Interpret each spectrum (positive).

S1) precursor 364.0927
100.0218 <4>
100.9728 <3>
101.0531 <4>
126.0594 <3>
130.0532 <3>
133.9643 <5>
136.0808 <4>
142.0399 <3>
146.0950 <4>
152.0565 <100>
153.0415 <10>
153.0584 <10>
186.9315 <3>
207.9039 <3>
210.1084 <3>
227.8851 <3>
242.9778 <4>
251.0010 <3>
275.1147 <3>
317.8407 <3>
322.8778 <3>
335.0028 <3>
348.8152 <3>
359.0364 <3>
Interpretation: Formula candidates: C10H24NO9P2+, score 0.14. tR 18.2 min.

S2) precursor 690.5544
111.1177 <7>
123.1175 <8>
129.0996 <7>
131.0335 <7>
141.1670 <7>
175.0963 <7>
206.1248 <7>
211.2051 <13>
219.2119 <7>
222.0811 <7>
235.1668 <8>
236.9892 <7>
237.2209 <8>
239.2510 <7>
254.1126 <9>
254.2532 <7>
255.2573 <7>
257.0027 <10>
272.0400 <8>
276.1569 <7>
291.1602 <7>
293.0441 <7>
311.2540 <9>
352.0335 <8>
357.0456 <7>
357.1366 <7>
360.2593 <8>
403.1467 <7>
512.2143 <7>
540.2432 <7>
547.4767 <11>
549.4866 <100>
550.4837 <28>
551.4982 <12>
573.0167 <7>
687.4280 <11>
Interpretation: Fragments with one fitting formula: 123.1175 C9H15+, 111.1177 C8H15+. tR 19.4 min.

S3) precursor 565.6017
95.0886 <9>
111.0841 <6>
117.1055 <7>
119.0853 <7> C9H11+
159.0044 <8>
163.1101 <7>
213.9815 <6>
229.0506 <14>
240.1391 <6>
248.1695 <6>
251.0286 <6>
281.2481 <7>
281.2993 <23>
282.2089 <6>
282.2797 <100> C18H36NO+
283.2788 <17>
284.2809 <6>
299.3098 <19>
300.3098 <17>
308.3164 <7>
309.3273 <25> C20H41N2+
310.3119 <86> C20H40NO+
319.2246 <9>
327.3440 <22>
335.1161 <7>
339.9091 <11>
351.1577 <8>
357.9148 <6>
391.0798 <6>
401.1508 <6>
477.2256 <8>
496.5648 <7>
521.4388 <7>
524.2433 <9>
563.2946 <7>
563.3657 <8>
Interpretation: C37H77N2O+; most likely C37H76N2O as [M+H]+. No structure assigned. A better scan would help confirm this. tR 19.7 min.

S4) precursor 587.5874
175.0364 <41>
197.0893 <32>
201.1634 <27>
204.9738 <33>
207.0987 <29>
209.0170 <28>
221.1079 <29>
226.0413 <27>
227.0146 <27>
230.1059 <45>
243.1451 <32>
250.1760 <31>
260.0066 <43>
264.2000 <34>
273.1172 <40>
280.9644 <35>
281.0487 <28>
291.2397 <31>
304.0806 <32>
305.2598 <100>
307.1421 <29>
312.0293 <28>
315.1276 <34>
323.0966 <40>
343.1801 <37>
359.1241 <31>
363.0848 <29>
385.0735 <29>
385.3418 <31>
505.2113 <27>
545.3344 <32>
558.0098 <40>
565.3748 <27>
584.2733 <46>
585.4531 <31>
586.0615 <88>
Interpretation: Best ion formula, uncertain: C37H76N2NaO+. Another ion of the same compound would help confirm this. tR 19.8 min.

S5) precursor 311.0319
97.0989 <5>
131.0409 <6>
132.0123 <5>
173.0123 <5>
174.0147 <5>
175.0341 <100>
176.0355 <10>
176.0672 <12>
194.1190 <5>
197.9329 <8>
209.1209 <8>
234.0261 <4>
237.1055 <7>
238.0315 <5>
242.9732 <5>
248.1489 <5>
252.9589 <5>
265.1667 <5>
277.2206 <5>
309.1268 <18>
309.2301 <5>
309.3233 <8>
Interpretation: Formula candidates: C12H11N2O6S+, score 0.09. tR 20.1 min.

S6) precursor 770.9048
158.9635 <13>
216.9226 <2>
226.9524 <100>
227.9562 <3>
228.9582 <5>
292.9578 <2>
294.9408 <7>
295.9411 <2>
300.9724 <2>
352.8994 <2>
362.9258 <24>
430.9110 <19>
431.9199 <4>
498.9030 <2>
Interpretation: Reads as salt cluster ion (C12H22O20P2Na8K+). tR 20.2 min.

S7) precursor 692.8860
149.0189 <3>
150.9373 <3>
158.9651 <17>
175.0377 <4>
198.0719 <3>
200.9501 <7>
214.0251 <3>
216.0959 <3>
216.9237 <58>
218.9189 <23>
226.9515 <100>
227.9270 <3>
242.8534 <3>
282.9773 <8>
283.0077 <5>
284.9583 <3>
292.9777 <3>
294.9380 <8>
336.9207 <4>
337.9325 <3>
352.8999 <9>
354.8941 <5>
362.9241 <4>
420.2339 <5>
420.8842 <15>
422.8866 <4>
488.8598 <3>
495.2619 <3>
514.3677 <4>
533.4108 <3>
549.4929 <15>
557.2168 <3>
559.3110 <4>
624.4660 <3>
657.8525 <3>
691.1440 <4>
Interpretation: Reads as inorganic or metal-containing ion. tR 20.3 min.

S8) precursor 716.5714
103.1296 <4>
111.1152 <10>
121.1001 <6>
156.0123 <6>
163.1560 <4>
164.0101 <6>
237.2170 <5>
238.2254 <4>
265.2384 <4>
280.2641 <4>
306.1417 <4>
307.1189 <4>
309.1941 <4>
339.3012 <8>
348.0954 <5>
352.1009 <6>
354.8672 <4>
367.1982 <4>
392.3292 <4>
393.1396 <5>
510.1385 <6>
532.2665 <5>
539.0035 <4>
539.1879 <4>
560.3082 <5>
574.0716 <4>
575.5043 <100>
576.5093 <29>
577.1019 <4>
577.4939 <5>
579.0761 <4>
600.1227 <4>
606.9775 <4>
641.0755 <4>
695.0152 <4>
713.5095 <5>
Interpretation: Fragments with one fitting formula: 111.1152 C8H15+. Formula candidates: C40H78NO9+, score 0.25. tR 20.5 min.

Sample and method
Study organism: Colostethus panamansis
MS platform: maXis
Run details: extract: ethyl acetate; medium: R2A broth; setting: ventral skin
Dataset: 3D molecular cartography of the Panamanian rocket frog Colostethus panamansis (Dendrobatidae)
